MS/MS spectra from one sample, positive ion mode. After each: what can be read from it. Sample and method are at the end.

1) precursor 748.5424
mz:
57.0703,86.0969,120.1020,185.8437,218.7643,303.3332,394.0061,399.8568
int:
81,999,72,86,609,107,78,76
Fragments with one fitting formula: 120.1020 C5H14NO2+, 86.0969 C5H12N+, 57.0703 C4H9+. Often a marker: 86.0969 (leucine or isoleucine immonium); isomers are possible. RT 469 s.

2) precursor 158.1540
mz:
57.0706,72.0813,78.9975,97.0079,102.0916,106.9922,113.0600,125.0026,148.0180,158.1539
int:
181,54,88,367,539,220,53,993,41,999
Ion C9H20NO+, likely [M+H]+ of C9H19NO; structure open. RT 259 s.

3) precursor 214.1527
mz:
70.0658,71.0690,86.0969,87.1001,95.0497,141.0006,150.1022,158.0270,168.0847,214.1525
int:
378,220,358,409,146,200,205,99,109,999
Fragments with one fitting formula: 86.0969 C5H12N+. Often a marker: 86.0969 (leucine or isoleucine immonium); isomers are possible. RT 140 s.

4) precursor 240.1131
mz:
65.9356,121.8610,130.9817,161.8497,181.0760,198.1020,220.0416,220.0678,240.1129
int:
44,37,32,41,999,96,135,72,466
Ion C14H14N3O+, likely [M+H]+ of C14H13N3O; structure open. (p = 0.76). RT 135 s.
Peak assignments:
181.0760 C12H9N2+ (loss of C2H5NO)
198.1020 C12H12N3+ (loss of C2H2O)
240.1129 C14H14N3O+ precursor

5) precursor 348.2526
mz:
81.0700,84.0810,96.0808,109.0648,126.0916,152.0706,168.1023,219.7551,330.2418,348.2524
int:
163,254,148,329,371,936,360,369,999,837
Ion formula C21H34NO3+; adduct and structure open. (p = 1.00). RT 305 s.
Peak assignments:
81.0700 C6H9+
84.0810 C5H10N+
96.0808 C6H10N+
109.0648 C7H9O+
126.0916 C7H12NO+
152.0706 C8H10NO2+
168.1023 C9H14NO2+
348.2524 C21H34NO3+ precursor

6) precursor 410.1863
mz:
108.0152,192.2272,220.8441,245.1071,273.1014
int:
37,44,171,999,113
Ion C26H24N3O2+, likely [M+H]+ of C26H23N3O2; structure open. (p = 0.71). RT 225 s.
Peak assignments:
245.1071 C17H13N2+

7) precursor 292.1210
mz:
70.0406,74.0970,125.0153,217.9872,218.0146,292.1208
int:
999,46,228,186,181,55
Likely Uniconazole, CC(C)(C)C(O)C(=Cc1ccc(Cl)cc1)n1cncn1 (C15H18ClN3O, [M+H]+). (p = 0.72). RT 289 s.
Chance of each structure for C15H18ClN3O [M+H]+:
Uniconazole, CC(C)(C)C(O)C(=Cc1ccc(Cl)cc1)n1cncn1, p=0.72
not listed, p=0.28
Peak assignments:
74.0970 C4H12N+
125.0153 C7H6Cl+ chlorobenzyl
292.1208 C15H19ClN3O+ precursor

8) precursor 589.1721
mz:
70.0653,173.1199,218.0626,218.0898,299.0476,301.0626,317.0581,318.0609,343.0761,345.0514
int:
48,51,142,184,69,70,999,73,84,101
Candidate ion formulas, none certain: C28H30N4NaO7S+ 0.10. RT 158 s.

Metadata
Source: Escherichia coli
Instrument: Q Exactive HF
Preparation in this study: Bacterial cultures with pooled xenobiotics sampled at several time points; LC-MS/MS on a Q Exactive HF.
Method: Q Exactive HF
Time: time point 4
Project: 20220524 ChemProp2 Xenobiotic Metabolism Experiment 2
